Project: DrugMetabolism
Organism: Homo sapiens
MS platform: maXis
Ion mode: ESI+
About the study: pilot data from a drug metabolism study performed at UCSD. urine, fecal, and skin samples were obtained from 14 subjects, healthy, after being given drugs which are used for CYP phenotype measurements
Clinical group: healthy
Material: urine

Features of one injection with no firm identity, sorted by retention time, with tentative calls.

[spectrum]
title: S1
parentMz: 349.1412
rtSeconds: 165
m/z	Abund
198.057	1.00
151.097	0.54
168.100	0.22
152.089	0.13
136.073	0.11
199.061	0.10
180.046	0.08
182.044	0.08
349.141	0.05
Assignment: Tentative composition C20H22NaO4+. This ion alone may not settle the call. Much of the strong signal is not assigned to this ion.

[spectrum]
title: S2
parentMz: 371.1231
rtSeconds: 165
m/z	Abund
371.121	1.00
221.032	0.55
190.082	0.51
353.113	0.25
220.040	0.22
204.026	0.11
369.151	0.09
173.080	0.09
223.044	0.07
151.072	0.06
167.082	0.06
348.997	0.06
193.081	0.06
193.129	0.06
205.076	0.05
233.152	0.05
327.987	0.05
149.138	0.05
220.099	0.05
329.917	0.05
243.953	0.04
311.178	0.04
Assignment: Precursor loses H2O to 353.113. Fragments with one fitting formula: 149.138 C5H17N4O+.

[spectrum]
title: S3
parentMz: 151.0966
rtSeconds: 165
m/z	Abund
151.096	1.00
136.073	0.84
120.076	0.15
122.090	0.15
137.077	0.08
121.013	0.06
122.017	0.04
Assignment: Tentative composition C6H15O4+. A better scan would help confirm this.
Possible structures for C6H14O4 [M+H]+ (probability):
  Triethylene glycol, OCCOCCOCCO (0.09)
  4-(hydroxymethyl)pentane-1,2,5-triol, OCC(O)CC(CO)CO (0.03)
  other (0.88)

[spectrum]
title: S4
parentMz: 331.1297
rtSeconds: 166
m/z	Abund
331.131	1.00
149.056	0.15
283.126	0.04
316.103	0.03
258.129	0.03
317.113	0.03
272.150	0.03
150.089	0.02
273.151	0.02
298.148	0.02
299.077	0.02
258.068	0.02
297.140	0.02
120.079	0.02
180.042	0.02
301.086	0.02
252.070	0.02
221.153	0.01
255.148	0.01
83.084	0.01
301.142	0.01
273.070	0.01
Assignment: Precursor loses H2S to 297.140, CH4S to 283.126. Fragments with one fitting formula: 83.084 C6H11+.

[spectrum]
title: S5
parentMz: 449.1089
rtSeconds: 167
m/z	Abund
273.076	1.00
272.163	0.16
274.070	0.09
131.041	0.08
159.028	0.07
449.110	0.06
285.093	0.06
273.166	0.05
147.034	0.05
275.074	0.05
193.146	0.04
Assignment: Tentative composition C21H21O11+.
Peak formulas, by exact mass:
  m/z 159.028 C6H7O5+
  m/z 273.076 C15H13O5+ loss of C6H8O6
  m/z 275.074 C11H15O8+ loss of C10H6O3
  m/z 285.093 C13H17O7+ loss of C8H4O4
  m/z 449.110 C21H21O11+ (precursor)

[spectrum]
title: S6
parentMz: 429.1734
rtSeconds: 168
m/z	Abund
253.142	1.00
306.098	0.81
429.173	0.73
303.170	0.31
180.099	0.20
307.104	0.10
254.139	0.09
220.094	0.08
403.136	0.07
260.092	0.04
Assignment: Ion formula C18H30NaO10+; adduct and structure open. A better scan would help confirm this.
Peak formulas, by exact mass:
  m/z 307.104 C12H19O9+ loss of C6H11NaO
  m/z 429.173 C18H30NaO10+ (precursor)

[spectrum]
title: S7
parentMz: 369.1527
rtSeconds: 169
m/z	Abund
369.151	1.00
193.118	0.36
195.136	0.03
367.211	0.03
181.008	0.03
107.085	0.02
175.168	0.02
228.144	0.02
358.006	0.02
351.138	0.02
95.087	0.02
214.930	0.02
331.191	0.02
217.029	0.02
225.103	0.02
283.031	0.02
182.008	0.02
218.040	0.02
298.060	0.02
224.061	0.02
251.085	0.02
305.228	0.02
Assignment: Tentative composition C16H26NaO8+.
Peak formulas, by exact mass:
  m/z 107.085 C8H11+
  m/z 175.168 C10H23O2+ loss of C6H3NaO6
  m/z 181.008 C6H6NaO5+ loss of C10H20O3
  m/z 193.118 C10H18NaO2+ loss of C6H8O6
  m/z 217.029 C6H10NaO7+ loss of C10H16O
  m/z 351.138 C16H24NaO7+ loss of H2O
  m/z 369.151 C16H26NaO8+ (precursor)

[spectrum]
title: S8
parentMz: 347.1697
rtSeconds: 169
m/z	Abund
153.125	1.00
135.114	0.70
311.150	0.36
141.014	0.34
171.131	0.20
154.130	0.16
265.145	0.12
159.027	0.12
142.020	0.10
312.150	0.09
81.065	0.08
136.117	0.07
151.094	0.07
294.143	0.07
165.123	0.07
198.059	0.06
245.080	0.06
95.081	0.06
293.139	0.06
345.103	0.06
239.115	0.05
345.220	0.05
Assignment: Tentative composition C16H27O8+. A better scan would help confirm this. Much of the strong signal is not assigned to this ion.

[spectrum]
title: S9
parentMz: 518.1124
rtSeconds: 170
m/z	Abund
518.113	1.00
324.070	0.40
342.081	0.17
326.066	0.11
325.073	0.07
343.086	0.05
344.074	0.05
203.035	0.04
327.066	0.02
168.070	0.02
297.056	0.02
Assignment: [M+H]+ of C24H21ClFN3O7; a weak lead is 1-hydroxymidazolam beta-glucuronide, O=C(O)C1OC(OCc2ncc3n2-c2ccc(Cl)cc2C(c2ccccc2F)=NC3)C(O)C(O)C1O or something close to it. Likely class: Benzodiazepines.
Possible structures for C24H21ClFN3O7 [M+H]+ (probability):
  1-hydroxymidazolam beta-glucuronide, O=C(O)C1OC(OCc2ncc3n2-c2ccc(Cl)cc2C(c2ccccc2F)=NC3)C(O)C(O)C1O (0.67)
  4-hydroxymidazolam beta-glucuronide, Cc1ncc2n1-c1ccc(Cl)cc1C(c1ccccc1F)=NC2OC1OC(C(=O)O)C(O)C(O)C1O (0.05)
  other (0.28)
Peak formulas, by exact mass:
  m/z 168.070 C5H12ClFN3+
  m/z 344.074 C17H14NO7+ loss of C7H8ClFN2
  m/z 518.113 C24H22ClFN3O7+ (precursor)

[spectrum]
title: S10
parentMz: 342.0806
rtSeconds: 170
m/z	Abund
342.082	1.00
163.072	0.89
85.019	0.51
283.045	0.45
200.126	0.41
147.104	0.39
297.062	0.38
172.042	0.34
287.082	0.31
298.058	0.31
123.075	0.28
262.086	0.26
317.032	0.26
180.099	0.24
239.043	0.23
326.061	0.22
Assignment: Ion formula C18H14ClFN3O+; adduct and structure open. A better scan would help confirm this.

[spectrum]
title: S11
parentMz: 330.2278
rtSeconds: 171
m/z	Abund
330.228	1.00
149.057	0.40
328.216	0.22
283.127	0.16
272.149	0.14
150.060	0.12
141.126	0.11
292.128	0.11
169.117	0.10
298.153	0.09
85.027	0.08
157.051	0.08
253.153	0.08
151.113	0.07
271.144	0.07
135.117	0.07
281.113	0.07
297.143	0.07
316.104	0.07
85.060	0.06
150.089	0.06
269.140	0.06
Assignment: Tentative composition C17H32NO5+. A better scan would help confirm this.

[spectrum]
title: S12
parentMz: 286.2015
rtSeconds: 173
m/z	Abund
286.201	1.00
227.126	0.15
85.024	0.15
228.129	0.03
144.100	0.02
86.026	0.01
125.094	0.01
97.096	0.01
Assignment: Ion formula C15H28NO4+; adduct and structure open. A better scan would help confirm this.

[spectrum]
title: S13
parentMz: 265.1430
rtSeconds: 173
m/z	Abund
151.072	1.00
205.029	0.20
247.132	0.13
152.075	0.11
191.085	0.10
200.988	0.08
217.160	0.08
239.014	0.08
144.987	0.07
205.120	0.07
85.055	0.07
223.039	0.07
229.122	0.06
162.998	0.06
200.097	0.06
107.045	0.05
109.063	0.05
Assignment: C15H21O4+; most likely C15H20O4 as [M+H]+. No structure assigned. Much of the strong signal is not assigned to this ion.

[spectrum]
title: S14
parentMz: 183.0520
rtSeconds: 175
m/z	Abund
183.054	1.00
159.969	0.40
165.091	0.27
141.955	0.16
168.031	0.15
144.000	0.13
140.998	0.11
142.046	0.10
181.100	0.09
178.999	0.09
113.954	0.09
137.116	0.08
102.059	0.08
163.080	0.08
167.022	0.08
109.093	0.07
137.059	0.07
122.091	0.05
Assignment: Reads as inorganic or metal-containing ion. A better scan would help confirm this.

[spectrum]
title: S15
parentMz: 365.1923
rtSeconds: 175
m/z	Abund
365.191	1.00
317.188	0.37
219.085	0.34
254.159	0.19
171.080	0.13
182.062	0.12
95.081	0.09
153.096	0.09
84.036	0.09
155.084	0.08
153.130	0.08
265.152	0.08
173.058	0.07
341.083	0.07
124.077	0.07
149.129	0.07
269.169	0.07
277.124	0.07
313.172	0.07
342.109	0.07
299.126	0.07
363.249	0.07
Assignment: Precursor loses CH4S to 317.188.
